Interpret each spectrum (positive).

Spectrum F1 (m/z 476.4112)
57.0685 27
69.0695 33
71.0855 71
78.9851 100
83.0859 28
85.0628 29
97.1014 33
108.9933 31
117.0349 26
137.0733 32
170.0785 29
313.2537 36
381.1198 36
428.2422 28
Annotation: Unassigned. Eluted at 17.2 min.

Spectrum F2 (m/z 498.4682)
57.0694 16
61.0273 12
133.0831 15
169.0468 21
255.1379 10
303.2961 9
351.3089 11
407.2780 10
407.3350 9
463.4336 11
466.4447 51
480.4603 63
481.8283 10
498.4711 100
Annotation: Unknown. Eluted at 17.4 min.

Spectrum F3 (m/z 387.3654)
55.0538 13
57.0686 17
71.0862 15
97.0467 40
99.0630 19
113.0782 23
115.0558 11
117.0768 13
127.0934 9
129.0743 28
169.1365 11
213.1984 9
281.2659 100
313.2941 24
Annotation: No confident match or formula. Eluted at 17.4 min.

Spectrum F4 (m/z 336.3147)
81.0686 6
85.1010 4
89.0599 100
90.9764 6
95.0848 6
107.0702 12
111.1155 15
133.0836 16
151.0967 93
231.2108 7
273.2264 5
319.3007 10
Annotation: Unassigned. Eluted at 17.2 min.

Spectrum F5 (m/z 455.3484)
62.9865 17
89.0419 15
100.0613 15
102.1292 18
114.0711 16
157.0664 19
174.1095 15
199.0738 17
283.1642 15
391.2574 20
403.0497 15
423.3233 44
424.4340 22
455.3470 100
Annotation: Precursor loses CH4O to 423.3233. Eluted at 17.1 min.

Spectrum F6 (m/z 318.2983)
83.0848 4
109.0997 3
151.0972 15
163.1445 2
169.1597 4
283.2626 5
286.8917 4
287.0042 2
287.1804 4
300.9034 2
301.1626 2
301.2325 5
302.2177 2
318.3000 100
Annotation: Precursor loses H2O + NH3 to 283.2626. Eluted at 17.2 min.

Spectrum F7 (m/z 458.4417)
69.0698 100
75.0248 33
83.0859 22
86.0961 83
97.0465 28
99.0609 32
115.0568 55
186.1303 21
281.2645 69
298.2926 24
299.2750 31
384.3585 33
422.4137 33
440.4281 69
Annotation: Precursor loses H2O to 440.4281. Eluted at 17.5 min.

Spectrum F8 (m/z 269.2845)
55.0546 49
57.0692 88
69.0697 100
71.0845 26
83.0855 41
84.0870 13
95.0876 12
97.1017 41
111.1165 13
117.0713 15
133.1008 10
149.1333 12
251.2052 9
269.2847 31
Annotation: Assigned ions: 69.0697 C5H9+, 57.0692 C4H9+. Tentatively the lipid FOH 18:1 (C18H36O, [M+H]+). (p = 0.56). Eluted at 17.3 min.

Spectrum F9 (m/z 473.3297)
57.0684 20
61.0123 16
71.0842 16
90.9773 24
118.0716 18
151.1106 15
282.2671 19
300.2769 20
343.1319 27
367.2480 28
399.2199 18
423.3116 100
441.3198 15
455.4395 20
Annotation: No annotation. Eluted at 17.6 min.

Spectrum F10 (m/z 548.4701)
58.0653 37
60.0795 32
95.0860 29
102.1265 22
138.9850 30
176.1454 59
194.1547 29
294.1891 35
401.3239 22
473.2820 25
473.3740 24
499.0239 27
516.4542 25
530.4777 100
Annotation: Unassigned. Eluted at 17.4 min.

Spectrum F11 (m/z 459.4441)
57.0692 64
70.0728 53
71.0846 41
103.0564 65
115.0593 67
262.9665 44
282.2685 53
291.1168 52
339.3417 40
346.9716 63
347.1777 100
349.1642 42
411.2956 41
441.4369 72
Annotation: Unknown. Eluted at 17.4 min.

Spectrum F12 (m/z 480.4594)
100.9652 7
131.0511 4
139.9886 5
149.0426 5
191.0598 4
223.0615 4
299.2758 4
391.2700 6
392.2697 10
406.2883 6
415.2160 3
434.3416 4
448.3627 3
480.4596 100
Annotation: Unknown. Eluted at 17.6 min.

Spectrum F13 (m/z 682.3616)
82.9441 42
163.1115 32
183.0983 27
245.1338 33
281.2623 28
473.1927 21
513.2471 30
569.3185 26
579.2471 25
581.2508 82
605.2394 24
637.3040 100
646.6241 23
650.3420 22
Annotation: Main product ions: 637.3040 C37H41N4O6+, 245.1338 C19H17+, 163.1115 C11H15O+. Best ion formula, uncertain: C39H48N5O6+. (p = 0.56). Eluted at 17.5 min.

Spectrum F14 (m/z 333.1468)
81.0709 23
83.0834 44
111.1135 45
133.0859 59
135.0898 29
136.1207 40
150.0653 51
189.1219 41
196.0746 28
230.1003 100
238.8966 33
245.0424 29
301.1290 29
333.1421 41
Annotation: Ion formula C20H22NaO3+; adduct and structure open. Another ion of the same compound would help confirm this. Some main peaks are unassigned, so the spectrum may be mixed. Eluted at 17.5 min.

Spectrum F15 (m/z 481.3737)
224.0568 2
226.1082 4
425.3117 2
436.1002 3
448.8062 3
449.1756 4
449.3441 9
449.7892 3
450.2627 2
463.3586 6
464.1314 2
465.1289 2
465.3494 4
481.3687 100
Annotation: Precursor loses H2O to 463.3586, CH4O to 449.3441, C4H8 to 425.3117. Eluted at 17.1 min.

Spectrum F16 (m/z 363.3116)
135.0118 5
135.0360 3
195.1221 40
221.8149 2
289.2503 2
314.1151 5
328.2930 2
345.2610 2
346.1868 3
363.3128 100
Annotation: Best ion formula, uncertain: C20H43O5+. Another ion of the same compound would help confirm this. (p = 0.82). Eluted at 17.3 min.

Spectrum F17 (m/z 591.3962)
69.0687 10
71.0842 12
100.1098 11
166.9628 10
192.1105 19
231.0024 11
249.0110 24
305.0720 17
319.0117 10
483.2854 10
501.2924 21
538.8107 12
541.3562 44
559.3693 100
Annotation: Precursor loses CH4O to 559.3693. Eluted at 17.1 min.

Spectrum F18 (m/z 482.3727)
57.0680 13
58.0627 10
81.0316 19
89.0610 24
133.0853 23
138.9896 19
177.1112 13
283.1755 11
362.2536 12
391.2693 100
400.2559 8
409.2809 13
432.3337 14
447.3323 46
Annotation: Best ion formula, uncertain: C24H52NO8+. This spectrum alone may not be enough to confirm it. Eluted at 17.1 min.

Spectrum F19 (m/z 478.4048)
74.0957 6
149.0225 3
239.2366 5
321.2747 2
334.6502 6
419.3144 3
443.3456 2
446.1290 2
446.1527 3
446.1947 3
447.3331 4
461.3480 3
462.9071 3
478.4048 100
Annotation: No annotation. Eluted at 17.4 min.

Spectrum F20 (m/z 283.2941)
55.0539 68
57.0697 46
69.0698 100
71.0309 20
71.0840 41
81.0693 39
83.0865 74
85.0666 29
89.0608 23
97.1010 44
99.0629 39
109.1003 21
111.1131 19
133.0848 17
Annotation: No confident match or formula. Eluted at 17.4 min.

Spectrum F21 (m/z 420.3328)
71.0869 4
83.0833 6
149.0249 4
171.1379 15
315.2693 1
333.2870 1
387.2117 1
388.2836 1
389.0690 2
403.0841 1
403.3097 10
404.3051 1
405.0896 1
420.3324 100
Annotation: Peaks explained: 171.1379 C10H19O2+, 71.0869 C5H11+. Tentatively Triethylene glycol bis(2-ethylhexanoate), CCCCC(CC)C(=O)OCCOCCOCCOC(=O)C(CC)CCCC (C22H42O6, [M+NH4]+). Eluted at 17.4 min.

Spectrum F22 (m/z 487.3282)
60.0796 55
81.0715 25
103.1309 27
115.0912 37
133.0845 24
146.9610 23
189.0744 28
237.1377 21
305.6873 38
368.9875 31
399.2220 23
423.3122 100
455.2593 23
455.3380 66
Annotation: Precursor loses CH2O2 + H2O to 423.3122. Eluted at 17.4 min.

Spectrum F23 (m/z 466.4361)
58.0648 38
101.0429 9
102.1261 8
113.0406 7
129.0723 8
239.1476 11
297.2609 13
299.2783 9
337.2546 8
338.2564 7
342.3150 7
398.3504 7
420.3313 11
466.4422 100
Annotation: Not annotated. Eluted at 17.2 min.

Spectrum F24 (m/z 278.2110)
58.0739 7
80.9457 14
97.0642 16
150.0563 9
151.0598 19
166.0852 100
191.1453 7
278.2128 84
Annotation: Tentative formulas, best first: C17H28NO2+ 0.63. The first would be C17H27NO2 as [M+H]+. If C17H28NO2+: fragments: 166.0852 C9H12NO2+, 97.0642 C6H9O+. Eluted at 17.5 min.

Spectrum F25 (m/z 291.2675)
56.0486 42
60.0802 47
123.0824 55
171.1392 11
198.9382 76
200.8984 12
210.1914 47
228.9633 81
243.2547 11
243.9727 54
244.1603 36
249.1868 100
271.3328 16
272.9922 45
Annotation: Unassigned. Eluted at 17.3 min.

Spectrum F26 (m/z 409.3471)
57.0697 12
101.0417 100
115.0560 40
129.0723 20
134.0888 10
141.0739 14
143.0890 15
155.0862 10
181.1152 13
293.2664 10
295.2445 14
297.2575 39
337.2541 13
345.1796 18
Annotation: Unknown. Eluted at 17.4 min.

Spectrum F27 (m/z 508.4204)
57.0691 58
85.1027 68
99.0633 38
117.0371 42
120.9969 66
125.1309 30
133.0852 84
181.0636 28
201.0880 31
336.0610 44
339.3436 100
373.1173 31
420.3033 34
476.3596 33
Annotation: Best ion formula, uncertain: C27H58NO7+. Another ion of the same compound would help confirm this. Some main peaks are unassigned, so the spectrum may be mixed. Eluted at 17.5 min.

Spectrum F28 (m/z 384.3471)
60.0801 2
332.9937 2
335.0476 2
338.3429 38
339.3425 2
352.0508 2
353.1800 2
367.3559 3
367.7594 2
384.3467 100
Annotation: Fragments: 338.3429 C22H44NO+, 60.0801 C3H10N+. Best ion formula, uncertain: C23H46NO3+. (p = 0.79). Eluted at 17.5 min.

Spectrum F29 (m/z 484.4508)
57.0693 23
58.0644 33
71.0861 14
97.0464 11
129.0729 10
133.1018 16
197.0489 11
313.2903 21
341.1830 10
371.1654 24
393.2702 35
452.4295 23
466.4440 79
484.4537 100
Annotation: Best ion formula, uncertain: C31H59NNaO+. Another ion of the same compound would help confirm this. Eluted at 17.1 min.

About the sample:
Instrument: 6545 Q-TOF LC/MS
Study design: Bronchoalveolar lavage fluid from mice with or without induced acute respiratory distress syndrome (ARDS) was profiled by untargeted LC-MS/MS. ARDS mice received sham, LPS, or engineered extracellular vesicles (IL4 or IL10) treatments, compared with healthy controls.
Sample metadata: run type: blank
Data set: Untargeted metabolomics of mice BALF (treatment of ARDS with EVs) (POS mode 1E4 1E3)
Tags: BALF, Mouse, ARDS, lung inflammation, Extracellular vesicles
Accession: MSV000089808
